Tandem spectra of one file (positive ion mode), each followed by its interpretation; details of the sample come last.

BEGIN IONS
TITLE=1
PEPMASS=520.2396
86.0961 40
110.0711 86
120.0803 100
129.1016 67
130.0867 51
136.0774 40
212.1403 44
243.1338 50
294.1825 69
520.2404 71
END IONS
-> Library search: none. Formula: undetermined. Fragments with one fitting formula: 129.1016 C6H13N2O+, 120.0803 C8H10N+, 110.0711 C5H8N3+, 86.0961 C5H12N+. It comes off at 3.0 min.

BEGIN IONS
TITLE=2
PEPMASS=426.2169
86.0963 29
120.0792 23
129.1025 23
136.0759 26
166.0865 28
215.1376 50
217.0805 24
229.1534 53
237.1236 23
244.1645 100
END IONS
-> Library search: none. Formula: undetermined. Fragments with one fitting formula: 86.0963 C5H12N+. It comes off at 3.0 min.

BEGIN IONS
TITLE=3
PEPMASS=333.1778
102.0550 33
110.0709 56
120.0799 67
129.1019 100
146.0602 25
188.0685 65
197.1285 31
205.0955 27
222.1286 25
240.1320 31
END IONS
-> Ion formula probably C16H26N2NaO4+. This scan alone may not settle the call. Estimated probability 0.74. It comes off at 3.0 min.
Peaks: 102.0550: C4H8NO2+; 120.0799: C8H10N+; 129.1019: C6H13N2O+; 146.0602: C9H8NO+; 188.0685: C9H11NNaO2+; 197.1285: C10H17N2O2+

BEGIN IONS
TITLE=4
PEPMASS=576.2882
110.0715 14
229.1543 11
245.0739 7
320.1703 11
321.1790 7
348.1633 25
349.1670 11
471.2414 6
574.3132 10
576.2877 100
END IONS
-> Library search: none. Formula: undetermined. Fragments with one fitting formula: 110.0715 C5H8N3+. It comes off at 3.0 min.

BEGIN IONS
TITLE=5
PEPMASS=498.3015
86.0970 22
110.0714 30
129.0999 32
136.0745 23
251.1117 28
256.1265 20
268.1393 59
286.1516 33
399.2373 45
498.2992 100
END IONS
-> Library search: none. Formula: undetermined. Fragments with one fitting formula: 110.0714 C5H8N3+. It comes off at 3.0 min.

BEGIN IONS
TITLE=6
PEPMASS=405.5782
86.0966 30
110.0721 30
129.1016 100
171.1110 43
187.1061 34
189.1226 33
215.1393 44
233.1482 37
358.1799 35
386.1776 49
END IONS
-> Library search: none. Formula: undetermined. Fragments with one fitting formula: 129.1016 C6H13N2O+, 86.0966 C5H12N+. It comes off at 3.0 min.

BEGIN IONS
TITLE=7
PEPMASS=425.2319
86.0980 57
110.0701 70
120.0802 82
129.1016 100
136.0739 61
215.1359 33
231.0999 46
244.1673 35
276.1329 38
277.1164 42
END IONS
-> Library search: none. Formula: undetermined. Fragments with one fitting formula: 129.1016 C6H13N2O+, 120.0802 C8H10N+. It comes off at 3.0 min.

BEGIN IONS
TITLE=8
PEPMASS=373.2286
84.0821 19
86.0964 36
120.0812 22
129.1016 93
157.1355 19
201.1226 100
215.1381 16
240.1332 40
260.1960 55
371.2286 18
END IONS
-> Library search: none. Formula: undetermined. Fragments with one fitting formula: 129.1016 C6H13N2O+, 86.0964 C5H12N+. It comes off at 3.0 min.

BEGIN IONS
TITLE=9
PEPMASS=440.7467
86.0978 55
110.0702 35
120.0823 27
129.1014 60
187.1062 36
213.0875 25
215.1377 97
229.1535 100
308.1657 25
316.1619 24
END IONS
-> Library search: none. Formula: undetermined. It comes off at 3.0 min.

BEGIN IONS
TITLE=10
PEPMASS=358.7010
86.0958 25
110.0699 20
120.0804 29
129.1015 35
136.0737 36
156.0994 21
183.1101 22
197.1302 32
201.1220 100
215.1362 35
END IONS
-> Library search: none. Formula: undetermined. Fragments with one fitting formula: 129.1015 C6H13N2O+, 120.0804 C8H10N+, 86.0958 C5H12N+. It comes off at 3.0 min.

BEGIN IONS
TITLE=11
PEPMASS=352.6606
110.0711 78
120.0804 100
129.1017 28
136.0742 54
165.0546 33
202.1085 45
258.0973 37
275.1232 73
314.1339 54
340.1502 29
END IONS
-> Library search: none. Formula: undetermined. Fragments with one fitting formula: 129.1017 C6H13N2O+, 120.0804 C8H10N+, 110.0711 C5H8N3+. It comes off at 3.0 min.

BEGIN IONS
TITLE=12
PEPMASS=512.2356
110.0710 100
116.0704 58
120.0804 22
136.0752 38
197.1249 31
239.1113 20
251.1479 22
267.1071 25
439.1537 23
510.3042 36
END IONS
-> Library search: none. Formula: undetermined. Fragments with one fitting formula: 136.0752 C8H10NO+, 120.0804 C8H10N+, 116.0704 C5H10NO2+, 110.0710 C5H8N3+. It comes off at 3.0 min.

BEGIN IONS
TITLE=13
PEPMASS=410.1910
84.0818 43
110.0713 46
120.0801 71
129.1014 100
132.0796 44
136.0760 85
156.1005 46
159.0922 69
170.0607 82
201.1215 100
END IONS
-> Ion formula probably C19H28N3O7+. Estimated probability 0.55. It comes off at 3.1 min.
Peaks: 110.0713: C5H8N3+; 120.0801: C8H10N+; 129.1014: C6H13N2O+; 132.0796: C9H10N+; 136.0760: C8H10NO+; 159.0922: C10H11N2+
Structure candidates for C19H27N3O7 [M+H]+, most likely first: Leu-Asp-Tyr, CC(C)CC(N)C(=O)NC(CC(=O)O)C(=O)NC(Cc1ccc(O)cc1)C(=O)O (0.15); Asp-Leu-Tyr, CC(C)CC(NC(=O)C(N)CC(=O)O)C(=O)NC(Cc1ccc(O)cc1)C(=O)O (0.07); Tyr-Asp-Leu, CC(C)CC(NC(=O)C(CC(=O)O)NC(=O)C(N)Cc1ccc(O)cc1)C(=O)O (0.06); Tyr-Asp-Ile, CCC(C)C(NC(=O)C(CC(=O)O)NC(=O)C(N)Cc1ccc(O)cc1)C(=O)O (0.04); Asp-Ile-Tyr, CCC(C)C(NC(=O)C(N)CC(=O)O)C(=O)NC(Cc1ccc(O)cc1)C(=O)O (0.04); none of these (0.64)

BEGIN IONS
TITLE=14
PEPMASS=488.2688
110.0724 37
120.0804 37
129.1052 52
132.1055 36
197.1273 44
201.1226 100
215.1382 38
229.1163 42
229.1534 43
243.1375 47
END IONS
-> C21H38N5O8+; most likely C21H37N5O8 as [M+H]+. No structure assigned. This scan alone may not settle the call. Estimated probability 0.75. It comes off at 3.1 min.
Peaks: 120.0804: C8H10N+; 197.1273: C10H17N2O2+; 201.1226: C9H17N2O3+; 215.1382: C10H19N2O3+; 229.1163: C8H15N5O3+•; 229.1534: C11H21N2O3+; 243.1375: C16H19O2+

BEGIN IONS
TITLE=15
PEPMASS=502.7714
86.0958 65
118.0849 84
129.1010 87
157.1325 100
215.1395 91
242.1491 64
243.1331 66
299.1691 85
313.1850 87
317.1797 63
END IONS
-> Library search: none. Formula: undetermined. Fragments with one fitting formula: 86.0958 C5H12N+. It comes off at 3.1 min.

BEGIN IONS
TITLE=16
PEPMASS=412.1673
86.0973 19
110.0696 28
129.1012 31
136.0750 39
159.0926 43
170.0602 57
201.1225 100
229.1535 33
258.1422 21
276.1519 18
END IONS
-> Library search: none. Formula: undetermined. Fragments with one fitting formula: 136.0750 C8H10NO+. It comes off at 3.1 min.

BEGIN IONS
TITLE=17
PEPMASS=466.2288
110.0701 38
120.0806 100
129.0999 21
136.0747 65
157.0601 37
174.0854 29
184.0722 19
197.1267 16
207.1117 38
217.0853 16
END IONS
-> C21H32N5O7+; most likely C21H31N5O7 as [M+H]+. No structure assigned. This scan alone may not settle the call. Estimated probability 0.79. It comes off at 3.1 min.
Peaks: 110.0701: C5H8N3+; 120.0806: C8H10N+; 136.0747: C8H10NO+; 157.0601: C6H9N2O3+; 197.1267: C8H15N5O+•; 207.1117: C11H15N2O2+; 217.0853: C13H13O3+
Structure candidates for C21H31N5O7 [M+H]+, most likely first: CC(C)C(NC(=O)C(Cc1ccccc1)NC(=O)C(CO)NC(=O)C(N)CC(N)=O)C(=O)O (in silico) (0.11); none of these (0.89)

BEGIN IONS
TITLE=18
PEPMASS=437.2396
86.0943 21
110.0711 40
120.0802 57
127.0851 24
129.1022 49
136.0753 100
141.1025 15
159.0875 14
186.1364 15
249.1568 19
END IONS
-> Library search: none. Formula: undetermined. Fragments with one fitting formula: 136.0753 C8H10NO+, 129.1022 C6H13N2O+, 120.0802 C8H10N+, 110.0711 C5H8N3+. It comes off at 3.1 min.

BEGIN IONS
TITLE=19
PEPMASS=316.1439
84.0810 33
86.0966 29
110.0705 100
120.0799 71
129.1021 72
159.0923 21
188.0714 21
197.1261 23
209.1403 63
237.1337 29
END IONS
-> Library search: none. Formula: undetermined. Fragments with one fitting formula: 129.1021 C6H13N2O+, 86.0966 C5H12N+, 84.0810 C5H10N+. It comes off at 3.1 min.

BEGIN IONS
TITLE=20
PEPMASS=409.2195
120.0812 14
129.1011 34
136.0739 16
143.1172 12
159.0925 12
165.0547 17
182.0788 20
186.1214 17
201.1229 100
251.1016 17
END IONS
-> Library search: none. Formula: undetermined. Fragments with one fitting formula: 143.1172 C7H15N2O+. It comes off at 3.1 min.

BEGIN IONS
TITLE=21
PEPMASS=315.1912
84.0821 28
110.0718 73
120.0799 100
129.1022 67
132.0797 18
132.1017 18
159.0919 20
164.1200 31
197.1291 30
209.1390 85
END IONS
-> Ion formula probably C15H27N2O5+. This scan alone may not settle the call. Estimated probability 0.72. It comes off at 3.1 min.
Peaks: 120.0799: C8H10N+; 129.1022: C6H13N2O+; 132.0797: C9H10N+; 132.1017: C6H14NO2+; 159.0919: C10H11N2+; 164.1200: C11H16O+•

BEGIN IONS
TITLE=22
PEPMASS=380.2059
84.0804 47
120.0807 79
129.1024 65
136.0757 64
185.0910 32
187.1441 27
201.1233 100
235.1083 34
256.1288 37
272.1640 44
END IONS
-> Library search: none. Formula: undetermined. Fragments with one fitting formula: 136.0757 C8H10NO+, 129.1024 C6H13N2O+, 120.0807 C8H10N+, 84.0804 C5H10N+. It comes off at 3.1 min.

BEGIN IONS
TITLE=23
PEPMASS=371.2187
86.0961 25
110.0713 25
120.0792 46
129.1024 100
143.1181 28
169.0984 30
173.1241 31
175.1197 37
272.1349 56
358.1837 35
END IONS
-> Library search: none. Formula: undetermined. Fragments with one fitting formula: 129.1024 C6H13N2O+, 110.0713 C5H8N3+, 86.0961 C5H12N+. It comes off at 3.1 min.

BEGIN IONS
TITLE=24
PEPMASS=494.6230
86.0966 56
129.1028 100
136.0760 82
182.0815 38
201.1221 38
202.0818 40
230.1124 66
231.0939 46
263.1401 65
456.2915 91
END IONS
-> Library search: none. Formula: undetermined. Fragments with one fitting formula: 86.0966 C5H12N+. It comes off at 3.1 min.

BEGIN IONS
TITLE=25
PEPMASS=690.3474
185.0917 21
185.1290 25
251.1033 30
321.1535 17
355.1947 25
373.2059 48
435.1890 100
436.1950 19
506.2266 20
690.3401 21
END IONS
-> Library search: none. Formula: undetermined. It comes off at 3.1 min.

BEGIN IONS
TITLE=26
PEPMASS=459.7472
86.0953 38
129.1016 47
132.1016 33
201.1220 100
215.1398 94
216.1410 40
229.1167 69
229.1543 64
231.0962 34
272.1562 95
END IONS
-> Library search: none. Formula: undetermined. Fragments with one fitting formula: 132.1016 C6H14NO2+, 129.1016 C6H13N2O+. It comes off at 3.1 min.

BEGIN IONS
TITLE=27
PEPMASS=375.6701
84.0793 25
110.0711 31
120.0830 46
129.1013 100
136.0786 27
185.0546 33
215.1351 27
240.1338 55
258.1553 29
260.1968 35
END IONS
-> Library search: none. Formula: undetermined. Fragments with one fitting formula: 110.0711 C5H8N3+. It comes off at 3.1 min.

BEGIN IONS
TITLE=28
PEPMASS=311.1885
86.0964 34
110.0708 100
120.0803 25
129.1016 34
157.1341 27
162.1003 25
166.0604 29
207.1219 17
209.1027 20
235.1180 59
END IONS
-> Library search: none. Formula: undetermined. Fragments with one fitting formula: 129.1016 C6H13N2O+, 120.0803 C8H10N+, 110.0708 C5H8N3+, 86.0964 C5H12N+. It comes off at 3.1 min.

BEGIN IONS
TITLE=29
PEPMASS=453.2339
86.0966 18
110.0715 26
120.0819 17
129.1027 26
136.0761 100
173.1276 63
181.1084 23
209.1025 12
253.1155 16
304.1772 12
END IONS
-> [M+H]+ of C21H32N4O7; a weak lead is CC(C)CC(NC(=O)C(N)CO)C(=O)NC(Cc1ccc(O)cc1)C(=O)NC(C)C(=O)O or something close to it. Class: Polypeptides. Estimated probability 0.52. It comes off at 3.1 min.
Peaks: 86.0966: C5H12N+; 110.0715: C5H8N3+; 129.1027: C6H13N2O+; 136.0761: C8H10NO+; 173.1276: C8H17N2O2+; 181.1084: C8H13N4O+; 209.1025: C9H13N4O2+; 304.1772: C17H24N2O3+•
Structure candidates for C21H32N4O7 [M+H]+, most likely first: CC(C)CC(NC(=O)C(N)CO)C(=O)NC(Cc1ccc(O)cc1)C(=O)NC(C)C(=O)O (0.16); CCC(C)C(NC(=O)C(N)CO)C(=O)NC(Cc1ccc(O)cc1)C(=O)NC(C)C(=O)O (in silico) (0.04); none of these (0.80)

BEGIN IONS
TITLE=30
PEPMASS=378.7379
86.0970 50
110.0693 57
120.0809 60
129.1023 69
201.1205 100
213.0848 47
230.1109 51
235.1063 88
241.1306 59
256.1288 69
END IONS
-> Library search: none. Formula: undetermined. Fragments with one fitting formula: 129.1023 C6H13N2O+, 120.0809 C8H10N+. It comes off at 3.1 min.

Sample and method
Sample origin: Homo sapiens
Instrument: maXis
This injection: method: Bruker maXis Impact II, C18 reversed-phase LC-MS/MS; clinical group: cystic fibrosis; extract: ethyl acetate and methanol; material: sputum
Study: Longitudinal CF Sputum Samples
